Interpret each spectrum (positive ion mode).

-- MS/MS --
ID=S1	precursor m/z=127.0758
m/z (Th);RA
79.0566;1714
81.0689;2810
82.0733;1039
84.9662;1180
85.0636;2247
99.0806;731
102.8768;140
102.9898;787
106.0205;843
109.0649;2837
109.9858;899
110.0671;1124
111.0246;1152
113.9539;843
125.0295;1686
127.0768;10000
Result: C7H11O2+; most likely C7H10O2 as [M+H]+. No structure assigned. RT = 2.6 min

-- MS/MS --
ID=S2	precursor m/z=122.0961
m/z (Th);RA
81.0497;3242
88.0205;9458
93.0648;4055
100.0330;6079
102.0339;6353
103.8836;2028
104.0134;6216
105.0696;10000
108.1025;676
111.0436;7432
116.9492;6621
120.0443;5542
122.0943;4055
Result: Tentative composition C8H12N+. Some main peaks are unassigned, so the spectrum may be mixed. RT = 3.1 min

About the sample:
Organism: Porites lobata
Instrument: maXis
Study design: Untargeted positive-mode LC-MS profiling of a marine tide pool community in Hawaii, sampling corals and surrounding sea water. Samples from Montipora capitata, Montipora flabellata and Porites lobata are compared with day and night water blanks.
Method: positive mode LC-MS, maXis
Study: Waiopae Positive LCMS profile
